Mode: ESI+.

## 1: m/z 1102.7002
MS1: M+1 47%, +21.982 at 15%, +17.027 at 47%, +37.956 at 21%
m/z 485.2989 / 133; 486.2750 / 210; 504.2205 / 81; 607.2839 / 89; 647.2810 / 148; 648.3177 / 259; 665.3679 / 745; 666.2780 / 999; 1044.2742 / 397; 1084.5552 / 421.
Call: Tentatively Aureobasidin A, CCC(C)C1NC(=O)C2CCCN2C(=O)C(Cc2ccccc2)N(C)C(=O)C(Cc2ccccc2)NC(=O)C(C(C)C)N(C)C(=O)C(C(C)CC)OC(=O)C(C(C)(C)O)N(C)C(=O)C(CC(C)C)NC(=O)C(C(C)C)N(C)C1=O or a related isomer (C60H92N8O11, [M+H]+). What was isolated is the M+1 isotope of that ion. Estimated probability 0.52. Eluted at 14.5 min. CE 35.

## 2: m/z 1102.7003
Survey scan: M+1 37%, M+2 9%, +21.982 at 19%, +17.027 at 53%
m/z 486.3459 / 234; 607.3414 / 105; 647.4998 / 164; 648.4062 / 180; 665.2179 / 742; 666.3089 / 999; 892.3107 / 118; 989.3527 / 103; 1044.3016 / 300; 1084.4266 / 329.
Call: Tentatively Aureobasidin A, CCC(C)C1NC(=O)C2CCCN2C(=O)C(Cc2ccccc2)N(C)C(=O)C(Cc2ccccc2)NC(=O)C(C(C)C)N(C)C(=O)C(C(C)CC)OC(=O)C(C(C)(C)O)N(C)C(=O)C(CC(C)C)NC(=O)C(C(C)C)N(C)C1=O or a related isomer (C60H92N8O11, [M+H]+). What was isolated is the M+1 isotope of that ion. Estimated probability 0.52. Eluted at 14.5 min. CE 35.

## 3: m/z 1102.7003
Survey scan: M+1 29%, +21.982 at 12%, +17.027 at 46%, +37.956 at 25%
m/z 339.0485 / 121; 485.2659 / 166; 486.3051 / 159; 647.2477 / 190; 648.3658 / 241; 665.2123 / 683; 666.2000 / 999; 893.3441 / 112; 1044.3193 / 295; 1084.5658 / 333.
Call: Tentatively Aureobasidin A, CCC(C)C1NC(=O)C2CCCN2C(=O)C(Cc2ccccc2)N(C)C(=O)C(Cc2ccccc2)NC(=O)C(C(C)C)N(C)C(=O)C(C(C)CC)OC(=O)C(C(C)(C)O)N(C)C(=O)C(CC(C)C)NC(=O)C(C(C)C)N(C)C1=O or a related isomer (C60H92N8O11, [M+H]+). What was isolated is the M+1 isotope of that ion. Estimated probability 0.52. Eluted at 14.6 min. CE 35.

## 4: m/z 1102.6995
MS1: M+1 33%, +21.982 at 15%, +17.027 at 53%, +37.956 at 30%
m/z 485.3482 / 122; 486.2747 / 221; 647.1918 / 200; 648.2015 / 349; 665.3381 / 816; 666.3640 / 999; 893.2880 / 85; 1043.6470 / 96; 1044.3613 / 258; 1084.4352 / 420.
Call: Tentatively Aureobasidin A, CCC(C)C1NC(=O)C2CCCN2C(=O)C(Cc2ccccc2)N(C)C(=O)C(Cc2ccccc2)NC(=O)C(C(C)C)N(C)C(=O)C(C(C)CC)OC(=O)C(C(C)(C)O)N(C)C(=O)C(CC(C)C)NC(=O)C(C(C)C)N(C)C1=O or a related isomer (C60H92N8O11, [M+H]+). What was isolated is the M+1 isotope of that ion. Estimated probability 0.52. Eluted at 14.6 min. CE 35.

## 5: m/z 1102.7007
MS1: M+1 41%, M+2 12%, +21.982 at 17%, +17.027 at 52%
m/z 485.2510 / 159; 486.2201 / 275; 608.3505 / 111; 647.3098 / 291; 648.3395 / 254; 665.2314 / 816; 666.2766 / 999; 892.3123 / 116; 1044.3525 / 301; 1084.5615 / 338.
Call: Tentatively Aureobasidin A, CCC(C)C1NC(=O)C2CCCN2C(=O)C(Cc2ccccc2)N(C)C(=O)C(Cc2ccccc2)NC(=O)C(C(C)C)N(C)C(=O)C(C(C)CC)OC(=O)C(C(C)(C)O)N(C)C(=O)C(CC(C)C)NC(=O)C(C(C)C)N(C)C1=O or a related isomer (C60H92N8O11, [M+H]+). What was isolated is the M+1 isotope of that ion. Estimated probability 0.52. Eluted at 14.6 min. CE 35.

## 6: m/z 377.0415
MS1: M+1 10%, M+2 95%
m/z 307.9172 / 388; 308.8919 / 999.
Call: Reads as inorganic or metal-containing ion. A better scan would help confirm this. Estimated probability 0.78. Eluted at 14.7 min. CE 35.

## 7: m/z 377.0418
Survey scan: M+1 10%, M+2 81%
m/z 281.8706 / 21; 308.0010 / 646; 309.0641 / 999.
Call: Reads as inorganic or metal-containing ion. A better scan would help confirm this. Estimated probability 0.78. Eluted at 14.8 min. CE 35.

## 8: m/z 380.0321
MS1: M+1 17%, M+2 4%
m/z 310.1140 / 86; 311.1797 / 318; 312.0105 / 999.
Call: Reads as inorganic or metal-containing ion. A better scan would help confirm this. Estimated probability 0.78. Eluted at 15.0 min. CE 35.

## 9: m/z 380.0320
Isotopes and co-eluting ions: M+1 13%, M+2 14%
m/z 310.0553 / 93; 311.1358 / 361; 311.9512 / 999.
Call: Reads as inorganic or metal-containing ion. A better scan would help confirm this. Estimated probability 0.78. Eluted at 15.0 min. CE 35.

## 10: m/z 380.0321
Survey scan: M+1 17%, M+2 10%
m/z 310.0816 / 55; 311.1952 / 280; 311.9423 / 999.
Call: Reads as inorganic or metal-containing ion. A better scan would help confirm this. Estimated probability 0.78. Eluted at 15.1 min. CE 35.

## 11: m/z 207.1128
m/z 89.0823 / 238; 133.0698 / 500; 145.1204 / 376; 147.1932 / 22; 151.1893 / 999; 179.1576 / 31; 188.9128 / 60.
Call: Tentative composition C11H15N2O2+. Another ion of the same compound would help confirm this. Much of the strong signal is not assigned to this ion. The spectrum may be mixed. Eluted at 15.1 min. CE 35.

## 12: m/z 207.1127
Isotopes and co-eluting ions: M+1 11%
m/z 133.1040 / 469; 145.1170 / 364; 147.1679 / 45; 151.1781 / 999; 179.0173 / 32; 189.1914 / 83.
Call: Tentative composition C11H15N2O2+. Another ion of the same compound would help confirm this. Much of the strong signal is not assigned to this ion. Eluted at 15.1 min. CE 35.

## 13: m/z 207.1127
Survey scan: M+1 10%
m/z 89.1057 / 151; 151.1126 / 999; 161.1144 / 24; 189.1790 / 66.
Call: [M+CH3CN+H]+ of C9H11NO2; best candidate, uncertain: Phenylalanine, NC(Cc1ccccc1)C(=O)O. Another ion of the same compound would help confirm this. Estimated probability 0.53. Eluted at 15.1 min. CE 35.
Assigned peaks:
- 151.1126 C10H15O+ (loss of CN2O)

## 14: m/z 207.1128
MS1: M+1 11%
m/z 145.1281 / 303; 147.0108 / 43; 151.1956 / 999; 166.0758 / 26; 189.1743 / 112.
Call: Tentative composition C11H15N2O2+. Another ion of the same compound would help confirm this. Much of the strong signal is not assigned to this ion. Eluted at 15.2 min. CE 35.

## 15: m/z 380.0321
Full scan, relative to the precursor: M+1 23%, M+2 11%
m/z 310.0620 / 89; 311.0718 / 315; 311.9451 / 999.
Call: Reads as inorganic or metal-containing ion. A better scan would help confirm this. Estimated probability 0.78. Eluted at 15.2 min. CE 35.

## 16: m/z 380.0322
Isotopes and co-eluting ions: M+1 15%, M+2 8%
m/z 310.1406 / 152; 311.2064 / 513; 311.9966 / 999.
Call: Reads as inorganic or metal-containing ion. A better scan would help confirm this. Estimated probability 0.78. Eluted at 15.3 min. CE 35.

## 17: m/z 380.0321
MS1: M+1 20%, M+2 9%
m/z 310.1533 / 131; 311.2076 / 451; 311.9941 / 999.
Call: Reads as inorganic or metal-containing ion. A better scan would help confirm this. Estimated probability 0.78. Eluted at 15.3 min. CE 35.

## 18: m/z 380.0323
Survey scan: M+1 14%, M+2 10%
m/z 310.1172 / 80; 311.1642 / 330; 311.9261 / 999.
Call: Reads as inorganic or metal-containing ion. A better scan would help confirm this. Estimated probability 0.78. Eluted at 15.8 min. CE 35.

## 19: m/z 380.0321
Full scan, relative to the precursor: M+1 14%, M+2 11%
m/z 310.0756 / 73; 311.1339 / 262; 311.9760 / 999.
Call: Reads as inorganic or metal-containing ion. A better scan would help confirm this. Estimated probability 0.78. Eluted at 16.3 min. CE 35.

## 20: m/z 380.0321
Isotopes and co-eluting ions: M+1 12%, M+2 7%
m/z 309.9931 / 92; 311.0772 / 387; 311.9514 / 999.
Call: Reads as inorganic or metal-containing ion. A better scan would help confirm this. Estimated probability 0.78. Eluted at 16.5 min. CE 35.

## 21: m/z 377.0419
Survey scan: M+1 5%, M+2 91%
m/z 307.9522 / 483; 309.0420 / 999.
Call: Reads as inorganic or metal-containing ion. A better scan would help confirm this. Estimated probability 0.78. Eluted at 16.8 min. CE 35.

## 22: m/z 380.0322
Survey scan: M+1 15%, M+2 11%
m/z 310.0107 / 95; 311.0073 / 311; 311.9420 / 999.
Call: Reads as inorganic or metal-containing ion. A better scan would help confirm this. Estimated probability 0.78. Eluted at 16.9 min. CE 35.

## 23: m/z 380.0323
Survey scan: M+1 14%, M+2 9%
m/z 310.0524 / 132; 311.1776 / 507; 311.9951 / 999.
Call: Reads as inorganic or metal-containing ion. A better scan would help confirm this. Estimated probability 0.78. Eluted at 16.9 min. CE 35.

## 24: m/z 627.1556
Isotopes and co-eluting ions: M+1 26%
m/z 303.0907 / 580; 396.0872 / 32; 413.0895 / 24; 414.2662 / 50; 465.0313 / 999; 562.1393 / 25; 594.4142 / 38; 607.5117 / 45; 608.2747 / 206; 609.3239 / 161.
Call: Tentative composition C27H31O17+. Estimated probability 0.54. Eluted at 18.0 min. CE 35.
Assigned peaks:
- 303.0907 C9H19O11+
- 465.0313 C19H13O14+

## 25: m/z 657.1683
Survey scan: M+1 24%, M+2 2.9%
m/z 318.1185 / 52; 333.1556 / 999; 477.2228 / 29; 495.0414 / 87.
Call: Tentatively Patuletin 3-gentiobioside, COc1c(O)cc2oc(-c3ccc(O)c(O)c3)c(OC3OC(COC4OC(CO)C(O)C(O)C4O)C(O)C(O)C3O)c(=O)c2c1O or a related isomer (C28H32O18, [M+H]+). A better scan would help confirm this. Estimated probability 0.67. Eluted at 20.7 min. CE 35.
Chance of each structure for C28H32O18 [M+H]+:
- Patuletin 3-gentiobioside, COc1c(O)cc2oc(-c3ccc(O)c(O)c3)c(OC3OC(COC4OC(CO)C(O)C(O)C4O)C(O)C(O)C3O)c(=O)c2c1O, p=0.24
- something else, p=0.76
Assigned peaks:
- 333.1556 C15H25O8+
- 495.0414 C20H15O15+

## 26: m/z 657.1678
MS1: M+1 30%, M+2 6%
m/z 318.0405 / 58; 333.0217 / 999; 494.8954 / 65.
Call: Tentatively Patuletin 3-gentiobioside, COc1c(O)cc2oc(-c3ccc(O)c(O)c3)c(OC3OC(COC4OC(CO)C(O)C(O)C4O)C(O)C(O)C3O)c(=O)c2c1O or a related isomer (C28H32O18, [M+H]+). A better scan would help confirm this. Estimated probability 0.67. Eluted at 20.7 min. CE 35.
Chance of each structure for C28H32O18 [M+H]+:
- Patuletin 3-gentiobioside, COc1c(O)cc2oc(-c3ccc(O)c(O)c3)c(OC3OC(COC4OC(CO)C(O)C(O)C4O)C(O)C(O)C3O)c(=O)c2c1O, p=0.24
- something else, p=0.76
Assigned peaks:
- 333.0217 C15H9O9+

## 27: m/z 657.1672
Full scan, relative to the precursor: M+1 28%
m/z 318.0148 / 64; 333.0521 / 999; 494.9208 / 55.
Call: Tentative composition C28H33O18+. A better scan would help confirm this. Estimated probability 0.77. Eluted at 20.7 min. CE 35.

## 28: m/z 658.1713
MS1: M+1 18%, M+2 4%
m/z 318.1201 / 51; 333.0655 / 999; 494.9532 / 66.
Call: Tentatively Patuletin 3-gentiobioside, COc1c(O)cc2oc(-c3ccc(O)c(O)c3)c(OC3OC(COC4OC(CO)C(O)C(O)C4O)C(O)C(O)C3O)c(=O)c2c1O or a related isomer (C28H32O18, [M+H]+). What was isolated is the M+1 isotope of that ion. Estimated probability 0.67. Eluted at 20.7 min. CE 35.

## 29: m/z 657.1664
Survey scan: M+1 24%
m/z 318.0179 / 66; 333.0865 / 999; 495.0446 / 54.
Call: Tentative composition C28H33O18+. A better scan would help confirm this. Much of the strong signal is not assigned to this ion. Eluted at 20.8 min. CE 35.

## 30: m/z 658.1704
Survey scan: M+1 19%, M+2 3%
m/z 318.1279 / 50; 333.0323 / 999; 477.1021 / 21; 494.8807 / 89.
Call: Tentatively Patuletin 3-gentiobioside, COc1c(O)cc2oc(-c3ccc(O)c(O)c3)c(OC3OC(COC4OC(CO)C(O)C(O)C4O)C(O)C(O)C3O)c(=O)c2c1O or a related isomer (C28H32O18, [M+H]+). What was isolated is the M+1 isotope of that ion. Estimated probability 0.67. Eluted at 20.8 min. CE 35.

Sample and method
Source given for the study: Spinacia oleracea
MS platform: LTQ-FT (Thermo Fisher Scientific)
Sample: treatment: no film; organism: Spinacia oleracea; cultivar: Nihon; tissue: leaf
Accession: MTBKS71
